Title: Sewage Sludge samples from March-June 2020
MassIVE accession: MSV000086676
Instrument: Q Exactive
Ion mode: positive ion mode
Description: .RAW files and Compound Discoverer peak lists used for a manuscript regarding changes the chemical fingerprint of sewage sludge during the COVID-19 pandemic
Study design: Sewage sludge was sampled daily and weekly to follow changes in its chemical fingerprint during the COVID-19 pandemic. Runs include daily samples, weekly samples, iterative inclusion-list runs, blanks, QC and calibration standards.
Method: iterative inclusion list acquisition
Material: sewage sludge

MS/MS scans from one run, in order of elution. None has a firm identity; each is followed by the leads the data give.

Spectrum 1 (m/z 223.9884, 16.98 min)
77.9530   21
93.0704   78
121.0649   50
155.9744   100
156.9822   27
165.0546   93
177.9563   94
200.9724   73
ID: No annotation.

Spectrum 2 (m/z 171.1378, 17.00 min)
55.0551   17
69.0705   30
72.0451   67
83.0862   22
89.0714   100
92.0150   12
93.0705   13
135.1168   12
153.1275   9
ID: Ion C10H19O2+, likely [M+H]+ of C10H18O2; structure open.

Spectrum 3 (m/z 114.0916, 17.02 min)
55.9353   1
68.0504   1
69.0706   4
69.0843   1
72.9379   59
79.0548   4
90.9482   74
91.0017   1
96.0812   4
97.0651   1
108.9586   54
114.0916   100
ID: Best ion formula, uncertain: C6H12NO+. Some main peaks are unassigned, so the spectrum may be mixed.

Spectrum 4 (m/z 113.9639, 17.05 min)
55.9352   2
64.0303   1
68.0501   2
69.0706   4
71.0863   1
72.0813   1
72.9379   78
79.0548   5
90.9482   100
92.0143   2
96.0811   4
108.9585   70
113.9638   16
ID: Probably not a sample metabolite as such: iron adduct ion, FeC2H4NO+.

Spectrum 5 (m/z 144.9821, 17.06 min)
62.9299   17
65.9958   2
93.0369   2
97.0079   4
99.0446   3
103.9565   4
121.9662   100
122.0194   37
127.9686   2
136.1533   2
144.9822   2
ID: Likely inorganic or metal-containing ion.

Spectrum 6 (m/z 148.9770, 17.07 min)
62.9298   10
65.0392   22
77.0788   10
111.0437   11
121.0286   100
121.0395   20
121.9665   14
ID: Mass differences fit HCN to 121.9665.

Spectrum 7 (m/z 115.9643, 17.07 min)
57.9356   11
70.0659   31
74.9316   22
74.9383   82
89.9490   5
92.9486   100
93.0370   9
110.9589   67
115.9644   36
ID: Likely inorganic or metal-containing ion.

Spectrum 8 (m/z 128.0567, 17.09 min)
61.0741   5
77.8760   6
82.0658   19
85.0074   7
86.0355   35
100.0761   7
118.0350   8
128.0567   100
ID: Composition C3H6N5O+; not identified further. A better scan would help confirm this.

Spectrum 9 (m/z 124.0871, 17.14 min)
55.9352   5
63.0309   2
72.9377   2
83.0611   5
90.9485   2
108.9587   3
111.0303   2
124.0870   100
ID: Best ion formula, uncertain: C6H10N3+.

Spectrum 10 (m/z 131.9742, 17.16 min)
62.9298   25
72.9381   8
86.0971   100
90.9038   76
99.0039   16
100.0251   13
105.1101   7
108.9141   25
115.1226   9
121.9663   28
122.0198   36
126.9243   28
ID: Likely inorganic or metal-containing ion. A better scan would help confirm this.

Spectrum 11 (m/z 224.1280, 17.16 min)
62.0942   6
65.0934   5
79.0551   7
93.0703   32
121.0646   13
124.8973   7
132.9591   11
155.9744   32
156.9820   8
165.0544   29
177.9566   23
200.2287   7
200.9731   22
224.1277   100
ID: Best ion formula, uncertain: C12H18NO3+.

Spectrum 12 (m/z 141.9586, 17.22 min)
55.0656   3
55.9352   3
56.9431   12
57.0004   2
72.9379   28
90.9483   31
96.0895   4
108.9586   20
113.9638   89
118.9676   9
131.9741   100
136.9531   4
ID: Likely inorganic or metal-containing ion.

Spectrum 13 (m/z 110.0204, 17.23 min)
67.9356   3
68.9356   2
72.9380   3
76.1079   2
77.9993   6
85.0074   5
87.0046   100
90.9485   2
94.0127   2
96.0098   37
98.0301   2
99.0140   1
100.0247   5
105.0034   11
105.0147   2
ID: Probably not a sample metabolite as such: magnesium adduct ion, MgC2H4N3O+.

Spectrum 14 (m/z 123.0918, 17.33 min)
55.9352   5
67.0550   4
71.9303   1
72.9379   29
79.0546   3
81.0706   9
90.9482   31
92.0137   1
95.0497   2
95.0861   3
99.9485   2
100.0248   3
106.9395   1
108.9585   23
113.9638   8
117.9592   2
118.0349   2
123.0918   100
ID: Best ion formula, uncertain: C7H11N2+. This spectrum alone may not be enough to confirm it.

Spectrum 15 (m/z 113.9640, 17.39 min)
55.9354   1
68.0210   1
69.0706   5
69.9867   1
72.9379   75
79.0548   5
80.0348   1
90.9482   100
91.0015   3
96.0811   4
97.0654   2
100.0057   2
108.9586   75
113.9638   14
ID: Probably not a sample metabolite as such: iron adduct ion, FeC2H4NO+.

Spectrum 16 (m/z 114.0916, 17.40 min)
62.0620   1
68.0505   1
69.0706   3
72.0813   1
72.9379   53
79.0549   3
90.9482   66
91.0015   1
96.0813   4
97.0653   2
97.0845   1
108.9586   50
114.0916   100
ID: Best ion formula, uncertain: C6H12NO+. Some main peaks are unassigned, so the spectrum may be mixed.

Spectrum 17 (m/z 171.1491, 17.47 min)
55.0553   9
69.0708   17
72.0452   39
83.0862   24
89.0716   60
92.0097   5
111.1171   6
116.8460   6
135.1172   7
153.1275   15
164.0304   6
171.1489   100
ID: Tentatively 3-Cyclohexyl-1,1-dimethylurea, CN(C)C(=O)NC1CCCCC1 (C9H18N2O, [M+H]+).
Assigned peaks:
55.0553 C4H7+
69.0708 C5H9+
72.0452 C3H6NO+ (loss of C6H13N)
83.0862 C6H11+ (loss of C3H8N2O)
89.0716 C3H9N2O+ (loss of C6H10)
111.1171 C8H15+ (loss of CH4N2O)
171.1489 C9H19N2O+ precursor
Possible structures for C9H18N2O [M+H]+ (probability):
3-Cyclohexyl-1,1-dimethylurea, CN(C)C(=O)NC1CCCCC1, p=60%
other, p=40%

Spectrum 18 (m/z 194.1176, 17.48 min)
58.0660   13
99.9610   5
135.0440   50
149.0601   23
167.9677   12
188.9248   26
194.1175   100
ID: Tentatively (4-carboxyphenyl)methyl-trimethylazanium, C[N+](C)(C)Cc1ccc(C(=O)O)cc1 (C11H16NO2, [M]+).
Assigned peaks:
58.0660 C3H8N+
135.0440 C8H7O2+ (loss of C3H9N)
149.0601 C9H9O2+ (loss of C2H7N)
194.1175 C11H16NO2+ precursor
Possible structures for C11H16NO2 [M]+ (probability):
(4-carboxyphenyl)methyl-trimethylazanium, C[N+](C)(C)Cc1ccc(C(=O)O)cc1, p=63%
(3-carboxyphenyl)methyl-trimethylazanium, C[N+](C)(C)Cc1cccc(C(=O)O)c1, p=3%
other, p=34%

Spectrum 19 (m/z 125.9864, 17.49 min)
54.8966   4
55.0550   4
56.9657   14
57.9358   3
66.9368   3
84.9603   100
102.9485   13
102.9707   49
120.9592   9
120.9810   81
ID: Likely inorganic or metal-containing ion.

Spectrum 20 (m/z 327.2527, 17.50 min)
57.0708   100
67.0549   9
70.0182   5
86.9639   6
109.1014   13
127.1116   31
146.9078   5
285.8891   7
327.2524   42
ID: Best ion formula, uncertain: C19H35O4+.
Assigned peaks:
57.0708 C4H9+
67.0549 C5H7+
109.1014 C8H13+
127.1116 C8H15O+
327.2524 C19H35O4+ precursor

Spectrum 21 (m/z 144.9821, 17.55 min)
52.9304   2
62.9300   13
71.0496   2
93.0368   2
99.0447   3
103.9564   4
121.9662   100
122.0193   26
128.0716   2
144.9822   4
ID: Likely inorganic or metal-containing ion.

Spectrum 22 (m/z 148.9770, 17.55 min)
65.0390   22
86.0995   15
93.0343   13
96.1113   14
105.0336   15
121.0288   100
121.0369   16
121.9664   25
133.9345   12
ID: Mass differences fit HCN to 121.9664.

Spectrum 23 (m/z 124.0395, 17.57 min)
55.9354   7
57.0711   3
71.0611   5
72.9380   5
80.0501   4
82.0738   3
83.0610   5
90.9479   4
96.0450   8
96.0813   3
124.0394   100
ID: Best ion formula, uncertain: C6H6NO2+. This spectrum alone may not be enough to confirm it.

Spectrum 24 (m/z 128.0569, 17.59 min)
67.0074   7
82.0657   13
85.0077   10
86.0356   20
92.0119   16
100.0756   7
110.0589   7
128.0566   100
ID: Composition C3H6N5O+; not identified further. A better scan would help confirm this.

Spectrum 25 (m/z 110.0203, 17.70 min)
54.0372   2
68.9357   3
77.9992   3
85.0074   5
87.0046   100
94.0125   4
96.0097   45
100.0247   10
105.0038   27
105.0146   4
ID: Probably not a sample metabolite as such: magnesium adduct ion, MgC2H4N3O+.
